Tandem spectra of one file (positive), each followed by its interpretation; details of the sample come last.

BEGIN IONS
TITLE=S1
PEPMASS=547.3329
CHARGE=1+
73.0655 3
74.0971 3
87.0446 11 C4H7O2+
89.0602 100 C4H9O2+ from *CCOCCO
131.0702 2
133.0861 33 C6H13O3+ from *CCOCCOCCO
177.1127 5 C8H17O4+ from *CCOCCOCCOCCO
217.1210 4
217.1480 3
303.3257 3
END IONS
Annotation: Likely dodecaethylene glycol, OCCOCCOCCOCCOCCOCCOCCOCCOCCOCCOCCOCCO (C24H50O13, [M+H]+). Likely class: Organooxygen compounds. tR 3.7 min.
Chance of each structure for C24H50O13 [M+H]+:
- dodecaethylene glycol, OCCOCCOCCOCCOCCOCCOCCOCCOCCOCCOCCOCCO 0.84
- something else 0.16

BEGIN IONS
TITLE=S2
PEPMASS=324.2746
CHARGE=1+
57.0706 8 C4H9+
59.0499 20 C3H7O+
74.0971 100
110.0604 4
114.0918 6
117.0915 5 C6H13O2+
152.1071 11 C9H14NO+
176.1066 4
194.1178 12
306.1361 3
END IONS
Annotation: Best ion formula, uncertain: C16H38NO5+. tR 3.7 min.

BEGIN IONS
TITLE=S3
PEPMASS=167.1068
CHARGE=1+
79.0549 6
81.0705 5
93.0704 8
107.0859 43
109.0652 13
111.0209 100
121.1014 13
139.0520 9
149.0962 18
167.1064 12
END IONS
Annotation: Ion formula C10H15O2+; adduct and structure open. Some main peaks are unassigned, so the spectrum may be mixed. tR 3.8 min.

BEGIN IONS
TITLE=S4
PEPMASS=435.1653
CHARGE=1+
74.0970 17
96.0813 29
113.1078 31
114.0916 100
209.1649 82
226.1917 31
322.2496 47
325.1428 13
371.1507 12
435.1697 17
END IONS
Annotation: Losses from the precursor: CH2O2 + H2O to 371.1507. Low-mass fragments fit 114.0916 C6H12NO+, 113.1078 C6H13N2+, 96.0813 C6H10N+, 74.0970 C4H12N+. No formula scored well. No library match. tR 3.8 min.

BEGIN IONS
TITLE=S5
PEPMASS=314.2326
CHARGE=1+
74.0971 47 C4H12N+
96.0813 14 C6H10N+
114.0918 100 C6H12NO+
156.1384 55 C9H18NO+
184.1335 84 C10H18NO2+
221.9184 11
223.1328 14
241.1548 12
244.1004 11
314.2344 38 C17H32NO4+ (precursor)
END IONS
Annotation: Best ion formula, uncertain: C17H32NO4+. tR 3.8 min.

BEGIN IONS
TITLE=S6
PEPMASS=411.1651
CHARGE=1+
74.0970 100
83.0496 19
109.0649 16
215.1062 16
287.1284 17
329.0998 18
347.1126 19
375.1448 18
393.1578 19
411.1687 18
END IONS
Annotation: Best ion formula, uncertain: C20H27O9+. tR 3.8 min.

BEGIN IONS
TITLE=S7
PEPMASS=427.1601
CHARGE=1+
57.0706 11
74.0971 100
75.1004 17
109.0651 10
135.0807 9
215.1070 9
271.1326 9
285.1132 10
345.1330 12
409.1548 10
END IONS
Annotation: Ion formula C20H27O10+; adduct and structure open. This scan alone may not settle the call. Some main peaks are unassigned, so the spectrum may be mixed. tR 3.8 min.

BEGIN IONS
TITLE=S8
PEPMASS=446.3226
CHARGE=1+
74.0971 23 C4H12N+
100.1126 10 C6H14N+
114.0917 100 C6H12NO+
182.1541 15 C11H20NO+
210.1490 59 C12H20NO2+
228.1596 19 C12H22NO3+
242.1389 16 C12H20NO4+
337.2119 22
355.2230 23
373.2336 25 C18H33N2O6+
END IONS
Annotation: [M+NH4]+ of C22H40N2O6; a weak lead is O=C(O)CCCCCC(=O)NCCCCCCCCNC(=O)CCCCCC(=O)O or something close to it. tR 3.9 min.

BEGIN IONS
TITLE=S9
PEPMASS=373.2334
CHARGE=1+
74.0971 13 C4H12N+
100.1125 16 C6H14N+
111.0446 10 C6H7O2+
114.0917 100 C6H12NO+
128.0709 10 C6H10NO2+
182.1538 26 C11H20NO+
210.1489 72 C12H20NO2+
217.8818 6
228.1591 15 C12H22NO3+
337.2118 11
END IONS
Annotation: [M+H]+ of C18H32N2O6; a weak lead is O=C(O)CCCCC(=O)NCCCCCCNC(=O)CCCCC(=O)O or something close to it. tR 3.9 min.
Chance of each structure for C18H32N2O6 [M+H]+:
- O=C(O)CCCCC(=O)NCCCCCCNC(=O)CCCCC(=O)O 0.24
- something else 0.76

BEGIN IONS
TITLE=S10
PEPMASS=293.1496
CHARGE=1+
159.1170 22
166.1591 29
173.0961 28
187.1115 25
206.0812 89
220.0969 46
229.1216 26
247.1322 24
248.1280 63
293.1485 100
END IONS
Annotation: Losses from the precursor: CH3NO to 248.1280. Low-mass fragments fit 173.0961 C12H13O+, 166.1591 C11H20N+, 159.1170 C12H15+. No formula scored well. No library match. tR 3.9 min.

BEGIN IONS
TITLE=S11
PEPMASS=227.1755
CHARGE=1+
83.0860 8 C6H11+
100.1125 100 C6H14N+
143.0858 9
171.1166 8
181.1014 9
182.1543 47 C11H20NO+
199.1110 16
209.1650 17 C12H21N2O+
210.1489 87 C12H20NO2+
227.1761 26 C12H23N2O2+ (precursor)
END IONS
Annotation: Ion C12H23N2O2+, likely [M+H]+ of C12H22N2O2; structure open. tR 3.9 min.

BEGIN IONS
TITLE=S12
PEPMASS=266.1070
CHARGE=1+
182.0496 100 C6H8N5S+ from *Nc1nc(SC)nc2nc[nH]c12
206.0826 3
217.7770 5
220.0983 6
220.1335 4
230.0814 4
231.0705 8 C11H11N4S+
248.0951 24
248.1282 6
266.1053 47 C11H16N5OS+ (precursor)
END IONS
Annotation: Likely CSc1nc(NCC=C(C)CO)c2[nH]cnc2n1 (C11H15N5OS, [M+H]+). tR 3.9 min.
Chance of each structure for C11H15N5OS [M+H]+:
- CSc1nc(NCC=C(C)CO)c2[nH]cnc2n1 0.77
- something else 0.23

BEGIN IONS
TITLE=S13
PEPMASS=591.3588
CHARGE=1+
74.0971 7
87.0445 10 C4H7O2+
89.0602 100 C4H9O2+ from *CCOCCO
99.0985 5
133.0856 31 C6H13O3+ from *CCOCCOCCO
198.0638 5
217.1753 19
217.2009 11
303.3358 7
573.1940 6
END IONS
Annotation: Likely HO-PEG13-OH, OCCOCCOCCOCCOCCOCCOCCOCCOCCOCCOCCOCCOCCO (C26H54O14, [M+H]+). This scan alone may not settle the call. tR 3.9 min.
Chance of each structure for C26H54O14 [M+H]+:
- HO-PEG13-OH, OCCOCCOCCOCCOCCOCCOCCOCCOCCOCCOCCOCCOCCO 0.73
- something else 0.27

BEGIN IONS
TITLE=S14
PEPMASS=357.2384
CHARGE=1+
74.0971 8 C4H12N+
81.0705 13 C6H9+
98.0969 19 C6H12N+
99.0810 9 C6H11O+
114.0917 100 C6H12NO+
116.1072 13 C6H14NO+
198.1491 36 C11H20NO2+
214.1436 4 C11H20NO3+
226.1438 47 C12H20NO3+
242.1390 9 C12H20NO4+
END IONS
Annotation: Ion C18H33N2O5+, likely [M+H]+ of C18H32N2O5; structure open. tR 3.9 min.
Chance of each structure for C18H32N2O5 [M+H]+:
- O=CCCCCCNC(=O)CCCCC(=O)NCCCCCC(=O)O (in silico) 0.17
- something else 0.83

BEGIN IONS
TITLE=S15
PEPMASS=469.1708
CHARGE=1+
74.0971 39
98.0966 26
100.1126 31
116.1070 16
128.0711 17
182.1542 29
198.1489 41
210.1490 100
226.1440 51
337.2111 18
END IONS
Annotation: Low-mass fragments fit 128.0711 C6H10NO2+, 116.1070 C6H14NO+, 100.1126 C6H14N+, 98.0966 C6H12N+, 74.0971 C4H12N+. No formula scored well. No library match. tR 3.9 min.

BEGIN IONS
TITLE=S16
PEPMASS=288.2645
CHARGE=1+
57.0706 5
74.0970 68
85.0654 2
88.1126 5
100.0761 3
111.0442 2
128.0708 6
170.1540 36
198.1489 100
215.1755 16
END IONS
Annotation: Candidate ion formulas, none certain: C15H34N3O2+ 0.59. If right, neutral C15H33N3O2, [M+H]+. Under C15H34N3O2+: peaks explained: 215.1755 C11H23N2O2+, 170.1540 C10H20NO+, 128.0708 C6H10NO2+, 88.1126 C5H14N+, 74.0970 C4H12N+, 57.0706 C4H9+. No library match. tR 4.0 min.

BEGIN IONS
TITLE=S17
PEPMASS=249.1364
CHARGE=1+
69.0705 15 C5H9+
85.0654 4
100.0761 10 C5H10NO+
105.0469 7 C5H10Cl+
111.0444 8 C6H7O2+
122.0733 14 C5H13ClN+
128.0708 11 C6H10NO2+
186.1045 3
204.1150 100 C10H19ClNO+
232.1099 84 C11H19ClNO2+
END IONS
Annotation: Ion C11H22ClN2O2+, likely [M+H]+ of C11H21ClN2O2; structure open. Likely class: Fatty Acyls. tR 4.0 min.
Chance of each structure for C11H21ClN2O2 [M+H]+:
- NC(=O)CCCCC(=O)NCCCCCCl (in silico) 0.21
- something else 0.79

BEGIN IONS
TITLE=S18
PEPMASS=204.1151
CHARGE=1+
69.0705 48 C5H9+
100.0759 3 C5H10NO+
103.0543 1
105.0470 10 C5H10Cl+
158.0716 3
160.0872 8
162.0912 3
168.1381 4 C10H18NO+
176.1068 2
204.1158 100 C10H19ClNO+ (precursor)
END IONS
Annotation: Best ion formula, uncertain: C10H19ClNO+. May be an in-source fragment. tR 4.0 min.

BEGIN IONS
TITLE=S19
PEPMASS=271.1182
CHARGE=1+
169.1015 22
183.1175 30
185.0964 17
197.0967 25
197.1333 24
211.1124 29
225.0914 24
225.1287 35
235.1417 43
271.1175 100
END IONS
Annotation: Ion formula C11H21ClN2NaO2+; adduct and structure open. This ion alone may not settle the call. tR 4.0 min.

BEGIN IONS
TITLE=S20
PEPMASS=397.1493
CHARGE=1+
74.0971 100
157.1014 22 C12H13+
227.1065 21 C15H15O2+
241.1220 25 C16H17O2+
269.1170 21 C17H17O3+
273.1121 23 C16H17O4+
287.1279 25 C17H19O4+
315.1223 27
333.1350 31 C18H21O6+
351.1463 20
END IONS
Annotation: Ion C19H25O9+, likely [M+H]+ of C19H24O9; structure open. tR 4.0 min.

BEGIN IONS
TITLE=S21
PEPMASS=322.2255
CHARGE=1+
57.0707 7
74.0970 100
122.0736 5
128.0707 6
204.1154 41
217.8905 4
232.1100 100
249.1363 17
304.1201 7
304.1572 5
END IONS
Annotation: Low-mass fragments fit 74.0970 C4H12N+. Candidate ion formulas, none certain: C14H33N3O3P+ 0.26. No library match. tR 4.0 min.

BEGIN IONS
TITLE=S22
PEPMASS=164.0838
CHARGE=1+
55.0549 22 C4H7+
60.0451 37 C2H6NO+
69.0705 51 C5H9+
72.0450 11 C3H6NO+
83.0860 16 C6H11+
86.0970 17 C5H12N+
100.0944 24
100.1125 53 C6H14N+
140.9822 11
164.0837 100 C7H15ClNO+ (precursor)
END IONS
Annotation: Ion C7H15ClNO+, likely [M+H]+ of C7H14ClNO; structure open. tR 4.0 min.
Chance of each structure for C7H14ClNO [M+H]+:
- N-(5-chloropentyl)acetamide, CC(=O)NCCCCCCl 0.47
- something else 0.53

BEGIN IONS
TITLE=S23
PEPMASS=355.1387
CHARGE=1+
114.0917 100
173.0965 14 C12H13O+
203.1071 16 C13H15O2+
217.1226 16 C14H17O2+
227.1075 17 C15H15O2+
231.1018 14 C14H15O3+
245.1164 23
273.1124 18 C16H17O4+
291.1251 20
319.1175 13
END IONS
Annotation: Ion C17H23O8+, likely [M+H]+ of C17H22O8; structure open. tR 4.1 min.

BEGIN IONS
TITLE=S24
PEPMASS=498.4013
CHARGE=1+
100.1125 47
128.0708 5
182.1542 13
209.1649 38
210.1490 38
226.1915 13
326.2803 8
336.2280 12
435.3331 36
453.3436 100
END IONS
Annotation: Losses from the precursor: C2H7N to 453.3436. Low-mass fragments fit 100.1125 C6H14N+. No formula scored well. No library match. tR 4.1 min.

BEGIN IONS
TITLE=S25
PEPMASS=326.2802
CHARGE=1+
74.0970 24 C4H12N+
100.1125 100 C6H14N+
114.0916 83 C6H12NO+
128.0705 17 C6H10NO2+
168.1384 39 C10H18NO+
182.1542 32 C11H20NO+
196.1336 57 C11H18NO2+
209.1651 22 C12H21N2O+
210.1491 51 C12H20NO2+
326.2802 76 C18H36N3O2+ (precursor)
END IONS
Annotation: Ion formula C18H36N3O2+; adduct and structure open. This scan alone may not settle the call. tR 4.1 min.

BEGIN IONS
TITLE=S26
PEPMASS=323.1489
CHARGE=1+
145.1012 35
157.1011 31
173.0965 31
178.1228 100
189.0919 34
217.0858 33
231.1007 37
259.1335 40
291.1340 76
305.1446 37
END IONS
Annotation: Losses from the precursor: CH2O2 + H2O to 259.1335. Low-mass fragments fit 145.1012 C11H13+. No formula scored well. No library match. tR 4.1 min.

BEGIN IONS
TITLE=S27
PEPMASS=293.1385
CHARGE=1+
159.1170 31 C12H15+
163.0755 28 C10H11O2+
173.0966 28 C12H13O+
187.1124 31 C13H15O+
188.1071 100
201.0916 24 C13H13O2+
201.1276 27 C14H17O+
229.1224 30 C15H17O2+
247.1336 27 C15H19O3+
248.1284 54
END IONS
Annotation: Ion formula C16H21O5+; adduct and structure open. tR 4.1 min.

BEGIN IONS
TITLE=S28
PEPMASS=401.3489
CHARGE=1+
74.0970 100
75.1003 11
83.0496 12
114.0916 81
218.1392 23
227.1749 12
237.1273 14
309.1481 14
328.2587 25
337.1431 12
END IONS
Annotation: Low-mass fragments fit 114.0916 C6H12NO+, 83.0496 C5H7O+, 74.0970 C4H12N+. Candidate ion formulas, none certain: C21H45N4O3+ 0.08. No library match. tR 4.1 min.

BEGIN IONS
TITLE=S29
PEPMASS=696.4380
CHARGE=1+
73.0654 3
87.0446 15 C4H7O2+
89.0602 100 C4H9O2+ from *CCOCCO
107.0708 2
117.0914 1
130.0866 2
131.0708 3
133.0861 39 C6H13O3+ from *CCOCCOCCO
175.0975 1
177.1123 9 C8H17O4+ from *CCOCCOCCOCCO
END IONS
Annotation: Likely HO-PEG15-OH, OCCOCCOCCOCCOCCOCCOCCOCCOCCOCCOCCOCCOCCOCCOCCO (C30H62O16, [M+NH4]+). tR 4.2 min.
Chance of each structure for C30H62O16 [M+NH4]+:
- HO-PEG15-OH, OCCOCCOCCOCCOCCOCCOCCOCCOCCOCCOCCOCCOCCOCCOCCO 0.89
- something else 0.11

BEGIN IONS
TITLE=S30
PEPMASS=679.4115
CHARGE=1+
65.0967 3
73.0655 3
74.0970 4
87.0448 17 C4H7O2+
89.0602 100 C4H9O2+ from *CCOCCO
133.0862 33 C6H13O3+ from *CCOCCOCCO
177.1129 4 C8H17O4+ from *CCOCCOCCOCCO
236.2869 3
491.3097 3
544.4777 3
END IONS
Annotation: Likely HO-PEG15-OH, OCCOCCOCCOCCOCCOCCOCCOCCOCCOCCOCCOCCOCCOCCOCCO (C30H62O16, [M+H]+). Likely class: Organooxygen compounds. tR 4.2 min.
Chance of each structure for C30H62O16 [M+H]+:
- HO-PEG15-OH, OCCOCCOCCOCCOCCOCCOCCOCCOCCOCCOCCOCCOCCOCCOCCO 0.85
- something else 0.15

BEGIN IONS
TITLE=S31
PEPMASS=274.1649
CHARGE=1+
69.0704 16 C5H9+
74.0970 10 C4H12N+
96.0815 36 C6H10N+
111.0806 11 C7H11O+
114.0918 100 C6H12NO+
129.0911 15 C7H13O2+
206.1177 20 C12H16NO2+
224.1287 19 C12H18NO3+
228.1595 27 C12H22NO3+
246.1232 9
END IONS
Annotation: [M+H]+ of C13H23NO5; best candidate, uncertain: 6-[(6-methoxy-6-oxohexyl)amino]-6-oxohexanoic acid, COC(=O)CCCCCNC(=O)CCCCC(=O)O. tR 4.2 min.
Chance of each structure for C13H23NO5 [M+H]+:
- 6-[(6-methoxy-6-oxohexyl)amino]-6-oxohexanoic acid, COC(=O)CCCCCNC(=O)CCCCC(=O)O 0.59
- something else 0.41

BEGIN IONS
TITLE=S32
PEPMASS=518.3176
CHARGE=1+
57.0705 8 C4H9+
74.0971 62
87.0446 100 C4H7O2+
89.0602 22 C4H9O2+
133.0862 11 C6H13O3+
218.1360 29
299.1270 6
303.3046 6
303.3402 7
351.6513 6
END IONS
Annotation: Ion formula C22H48NO12+; adduct and structure open. This scan alone may not settle the call. tR 4.2 min.

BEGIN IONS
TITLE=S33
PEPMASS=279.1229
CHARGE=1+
145.1012 21 C11H13+
159.1170 17 C12H15+
173.0967 21 C12H13O+
187.1119 22 C13H15O+
192.1382 65
205.1219 18 C13H17O2+
215.1064 20 C14H15O2+
220.1334 100
233.1156 28
262.1437 38
END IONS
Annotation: Ion C15H19O5+, likely [M+H]+ of C15H18O5; structure open. tR 4.3 min.

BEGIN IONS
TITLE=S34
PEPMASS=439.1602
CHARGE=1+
74.0971 100
75.1004 14
83.0496 13 C5H7O+
114.0919 41
123.0806 13 C8H11O+
173.0956 14 C12H13O+
329.1395 16 C19H21O5+
357.1332 16 C20H21O6+
375.1426 17
439.1560 23 C21H27O10+ (precursor)
END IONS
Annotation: Best ion formula, uncertain: C21H27O10+. tR 4.3 min.

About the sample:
Source given for the study: environmental samples
Instrument: Q Exactive HF
Preparation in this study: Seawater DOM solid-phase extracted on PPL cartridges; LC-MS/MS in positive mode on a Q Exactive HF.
This injection: setting: incubation experiment E1; material: seawater dissolved organic matter; method: LC-MS/MS positive mode, Q Exactive HF; extract: PPL solid-phase extraction
Title: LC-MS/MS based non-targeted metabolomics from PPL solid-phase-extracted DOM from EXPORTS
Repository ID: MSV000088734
